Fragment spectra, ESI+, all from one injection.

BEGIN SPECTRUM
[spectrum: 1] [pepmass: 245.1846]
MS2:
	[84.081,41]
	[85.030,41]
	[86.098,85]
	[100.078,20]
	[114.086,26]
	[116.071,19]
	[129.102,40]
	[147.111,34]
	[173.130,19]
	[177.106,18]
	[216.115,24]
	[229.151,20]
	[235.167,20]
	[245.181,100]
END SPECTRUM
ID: Low-mass fragments fit 116.071 C5H10NO2+, 84.081 C5H10N+. Often a marker: 84.081 (lysine or pipecolate immonium); isomers are possible. Eluted at 125 s.

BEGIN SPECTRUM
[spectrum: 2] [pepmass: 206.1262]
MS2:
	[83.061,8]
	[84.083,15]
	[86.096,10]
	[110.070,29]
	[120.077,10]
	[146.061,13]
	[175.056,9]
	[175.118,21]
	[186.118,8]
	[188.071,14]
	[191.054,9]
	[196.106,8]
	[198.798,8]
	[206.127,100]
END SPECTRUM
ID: Losses from the precursor: HF to 186.118. Low-mass fragments fit 86.096 C5H12N+, 83.061 C4H7N2+. Often a marker: 86.096 (leucine or isoleucine immonium); isomers are possible. Eluted at 125 s.

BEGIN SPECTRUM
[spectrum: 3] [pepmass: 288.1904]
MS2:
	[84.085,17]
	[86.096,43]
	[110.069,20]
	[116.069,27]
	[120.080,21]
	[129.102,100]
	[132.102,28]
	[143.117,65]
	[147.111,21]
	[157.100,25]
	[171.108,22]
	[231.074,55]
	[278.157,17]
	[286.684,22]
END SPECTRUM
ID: Likely formula C13H25N3O4 ([M+H]+, ion C13H26N3O4+). This scan alone may not settle the call. Confidence 0.72. Eluted at 126 s.
Annotated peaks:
86.096 = C5H12N+
116.069 = C5H10NO2+
120.080 = C8H10N+
129.102 = C6H13N2O+
132.102 = C6H14NO2+
143.117 = C7H15N2O+
147.111 = C6H15N2O2+
157.100 = C12H13+
Ranked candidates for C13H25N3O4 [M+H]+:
Ile-Gly-Val, CCC(C)C(N)C(=O)NCC(=O)NC(C(=O)O)C(C)C: 0.10
Gly-Ile-Val, CCC(C)C(NC(=O)CN)C(=O)NC(C(=O)O)C(C)C: 0.06
Gly-Leu-Val, CC(C)CC(NC(=O)CN)C(=O)NC(C(=O)O)C(C)C: 0.04
Leu-Gly-Val, CC(C)CC(N)C(=O)NCC(=O)NC(C(=O)O)C(C)C: 0.04
something else: 0.76

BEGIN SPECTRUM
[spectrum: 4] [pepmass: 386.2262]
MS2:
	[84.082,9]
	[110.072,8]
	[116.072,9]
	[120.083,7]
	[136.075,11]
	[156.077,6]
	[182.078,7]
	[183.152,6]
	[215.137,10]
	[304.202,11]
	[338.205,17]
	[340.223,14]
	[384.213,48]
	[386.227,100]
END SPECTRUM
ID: Ion formula probably C18H32N3O6+. This scan alone may not settle the call. Confidence 0.66. Eluted at 126 s.
Annotated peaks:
84.082 = C5H10N+
136.075 = C8H10NO+
215.137 = C10H19N2O3+
304.202 = C17H26N3O2+
338.205 = C17H28N3O4+
340.223 = C17H30N3O4+
386.227 = C18H32N3O6+ (precursor)

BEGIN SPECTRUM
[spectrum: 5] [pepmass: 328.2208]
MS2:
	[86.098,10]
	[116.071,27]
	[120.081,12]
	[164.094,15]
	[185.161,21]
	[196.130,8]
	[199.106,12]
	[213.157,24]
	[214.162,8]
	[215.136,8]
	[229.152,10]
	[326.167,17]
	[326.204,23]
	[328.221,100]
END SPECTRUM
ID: Likely formula C16H29N3O4 ([M+H]+, ion C16H30N3O4+). This scan alone may not settle the call. Confidence 0.90. Eluted at 127 s.
Annotated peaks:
86.098 = C5H12N+
116.071 = C5H10NO2+
120.081 = C8H10N+
196.130 = C11H18NO2+
199.106 = C9H15N2O3+
213.157 = C11H21N2O2+
215.136 = C10H19N2O3+
229.152 = C11H21N2O3+
328.221 = C16H30N3O4+ (precursor)

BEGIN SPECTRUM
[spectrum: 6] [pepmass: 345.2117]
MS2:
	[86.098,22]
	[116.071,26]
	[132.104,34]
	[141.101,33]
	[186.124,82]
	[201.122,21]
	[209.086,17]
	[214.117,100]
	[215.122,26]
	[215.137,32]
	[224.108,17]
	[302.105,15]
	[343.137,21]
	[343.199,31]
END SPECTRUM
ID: Ion formula probably C15H29N4O5+. This scan alone may not settle the call. Confidence 0.78. Eluted at 127 s.
Annotated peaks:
116.071 = C5H10NO2+
141.101 = C7H13N2O+
201.122 = C9H17N2O3+
209.086 = C5H13N4O5+
214.117 = C9H16N3O3+
215.137 = C10H19N2O3+
Ranked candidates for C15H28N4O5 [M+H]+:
Asn-Val-Leu, CC(C)CC(NC(=O)C(NC(=O)C(N)CC(N)=O)C(C)C)C(=O)O: 0.12
Asn-Val-Ile, CCC(C)C(NC(=O)C(NC(=O)C(N)CC(N)=O)C(C)C)C(=O)O: 0.06
something else: 0.82

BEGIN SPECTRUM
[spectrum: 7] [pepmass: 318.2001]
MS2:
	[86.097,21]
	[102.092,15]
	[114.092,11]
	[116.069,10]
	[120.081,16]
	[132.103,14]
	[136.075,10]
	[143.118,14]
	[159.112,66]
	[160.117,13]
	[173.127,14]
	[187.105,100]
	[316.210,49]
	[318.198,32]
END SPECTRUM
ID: Ion formula probably C14H28N3O5+. Likely class: Carboxylic acids and derivatives. Confidence 0.72. Eluted at 128 s.
Annotated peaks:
86.097 = C5H12N+
102.092 = C5H12NO+
114.092 = C6H12NO+
116.069 = C5H10NO2+
120.081 = C8H10N+
136.075 = C8H10NO+
143.118 = C7H15N2O+
159.112 = C7H15N2O2+
173.127 = C8H17N2O2+
187.105 = C8H15N2O3+
318.198 = C14H28N3O5+ (precursor)

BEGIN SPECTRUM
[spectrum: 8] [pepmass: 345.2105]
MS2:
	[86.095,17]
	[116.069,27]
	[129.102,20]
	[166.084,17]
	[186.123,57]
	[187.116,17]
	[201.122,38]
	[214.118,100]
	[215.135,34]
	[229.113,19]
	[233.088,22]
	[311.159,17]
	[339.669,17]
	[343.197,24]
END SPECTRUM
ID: Ion formula probably C15H29N4O5+. This scan alone may not settle the call. Confidence 0.67. Eluted at 128 s.
Annotated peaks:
86.095 = C5H12N+
116.069 = C5H10NO2+
129.102 = C6H13N2O+
166.084 = C9H12NO2+
186.123 = C8H16N3O2+
187.116 = C7H15N4O2+
201.122 = C9H17N2O3+
214.118 = C9H16N3O3+
233.088 = C7H13N4O5+
Ranked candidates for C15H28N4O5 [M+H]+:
Asn-Val-Leu, CC(C)CC(NC(=O)C(NC(=O)C(N)CC(N)=O)C(C)C)C(=O)O: 0.10
Asn-Val-Ile, CCC(C)C(NC(=O)C(NC(=O)C(N)CC(N)=O)C(C)C)C(=O)O: 0.05
something else: 0.85

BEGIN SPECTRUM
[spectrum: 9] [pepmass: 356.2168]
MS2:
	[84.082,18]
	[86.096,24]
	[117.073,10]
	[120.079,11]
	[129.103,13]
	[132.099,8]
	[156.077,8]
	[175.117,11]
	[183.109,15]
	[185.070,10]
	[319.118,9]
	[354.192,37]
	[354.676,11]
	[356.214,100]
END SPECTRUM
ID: Ion formula probably C17H30N3O5+. This scan alone may not settle the call. Eluted at 128 s.

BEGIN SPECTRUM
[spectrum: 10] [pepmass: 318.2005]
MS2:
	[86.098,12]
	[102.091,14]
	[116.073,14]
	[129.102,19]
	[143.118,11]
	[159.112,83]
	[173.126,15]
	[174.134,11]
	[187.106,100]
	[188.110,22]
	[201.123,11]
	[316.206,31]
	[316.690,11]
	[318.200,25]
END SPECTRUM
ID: Ion formula probably C14H28N3O5+. Likely class: Carboxylic acids and derivatives. Confidence 0.72. Eluted at 129 s.
Annotated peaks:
102.091 = C5H12NO+
129.102 = C6H13N2O+
143.118 = C7H15N2O+
159.112 = C7H15N2O2+
173.126 = C8H17N2O2+
187.106 = C8H15N2O3+
201.123 = C9H17N2O3+
318.200 = C14H28N3O5+ (precursor)

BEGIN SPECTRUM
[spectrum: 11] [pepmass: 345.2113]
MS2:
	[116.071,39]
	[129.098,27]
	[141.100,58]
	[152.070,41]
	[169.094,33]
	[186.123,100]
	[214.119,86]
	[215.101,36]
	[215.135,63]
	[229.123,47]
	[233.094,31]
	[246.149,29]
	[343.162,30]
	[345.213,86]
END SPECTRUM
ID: Ion formula probably C15H29N4O5+. This scan alone may not settle the call. Confidence 0.73. Eluted at 129 s.
Annotated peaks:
116.071 = C5H10NO2+
141.100 = C7H13N2O+
152.070 = C8H10NO2+
186.123 = C8H16N3O2+
215.101 = C9H15N2O4+
345.213 = C15H29N4O5+ (precursor)
Ranked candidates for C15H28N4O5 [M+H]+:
Asn-Val-Leu, CC(C)CC(NC(=O)C(NC(=O)C(N)CC(N)=O)C(C)C)C(=O)O: 0.10
Asn-Val-Ile, CCC(C)C(NC(=O)C(NC(=O)C(N)CC(N)=O)C(C)C)C(=O)O: 0.05
something else: 0.85

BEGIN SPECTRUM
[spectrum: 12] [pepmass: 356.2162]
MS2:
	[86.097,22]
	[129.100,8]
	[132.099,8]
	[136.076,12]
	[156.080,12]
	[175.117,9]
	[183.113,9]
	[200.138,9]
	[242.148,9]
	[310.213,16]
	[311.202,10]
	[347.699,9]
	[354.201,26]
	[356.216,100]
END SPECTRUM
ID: Ion formula probably C17H30N3O5+. This scan alone may not settle the call. Confidence 0.72. Eluted at 129 s.
Annotated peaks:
86.097 = C5H12N+
129.100 = C6H13N2O+
136.076 = C8H10NO+
156.080 = C11H10N+
183.113 = C9H15N2O2+
200.138 = C9H18N3O2+
242.148 = C11H20N3O3+
310.213 = C16H28N3O3+
356.216 = C17H30N3O5+ (precursor)

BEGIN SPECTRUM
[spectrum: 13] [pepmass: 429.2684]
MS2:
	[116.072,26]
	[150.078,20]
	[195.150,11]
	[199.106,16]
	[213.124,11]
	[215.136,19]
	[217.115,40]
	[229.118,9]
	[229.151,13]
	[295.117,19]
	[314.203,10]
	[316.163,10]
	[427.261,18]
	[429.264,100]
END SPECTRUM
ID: Ion formula probably C20H37N4O6+. This scan alone may not settle the call. Confidence 0.68. Eluted at 129 s.
Annotated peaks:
195.150 = C11H19N2O+
199.106 = C9H15N2O3+
213.124 = C10H17N2O3+
215.136 = C10H19N2O3+
217.115 = C9H17N2O4+
229.118 = C10H17N2O4+
229.151 = C11H21N2O3+
314.203 = C15H28N3O4+
316.163 = C17H22N3O3+

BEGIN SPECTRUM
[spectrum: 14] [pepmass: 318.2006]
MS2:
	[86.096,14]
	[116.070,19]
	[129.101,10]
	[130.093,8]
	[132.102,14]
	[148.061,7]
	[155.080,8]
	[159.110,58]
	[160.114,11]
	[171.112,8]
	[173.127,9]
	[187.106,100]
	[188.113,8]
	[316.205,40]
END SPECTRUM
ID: Ion formula probably C14H28N3O5+. Likely class: Carboxylic acids and derivatives. Confidence 0.72. Eluted at 130 s.
Annotated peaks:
86.096 = C5H12N+
116.070 = C5H10NO2+
129.101 = C6H13N2O+
132.102 = C6H14NO2+
148.061 = C5H10NO4+
155.080 = C7H11N2O2+
159.110 = C7H15N2O2+
171.112 = C8H15N2O2+
173.127 = C8H17N2O2+
187.106 = C8H15N2O3+

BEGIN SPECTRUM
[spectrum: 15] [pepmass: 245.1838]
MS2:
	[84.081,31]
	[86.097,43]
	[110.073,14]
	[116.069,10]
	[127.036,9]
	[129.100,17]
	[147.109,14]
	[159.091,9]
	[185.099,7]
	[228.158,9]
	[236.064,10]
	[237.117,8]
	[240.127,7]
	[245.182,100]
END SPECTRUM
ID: Ion formula C12H25N2O3+; adduct and structure open. This scan alone may not settle the call. Eluted at 130 s.

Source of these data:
Organism or sample type: Mus musculus
Mass spectrometer: maXis
Preparation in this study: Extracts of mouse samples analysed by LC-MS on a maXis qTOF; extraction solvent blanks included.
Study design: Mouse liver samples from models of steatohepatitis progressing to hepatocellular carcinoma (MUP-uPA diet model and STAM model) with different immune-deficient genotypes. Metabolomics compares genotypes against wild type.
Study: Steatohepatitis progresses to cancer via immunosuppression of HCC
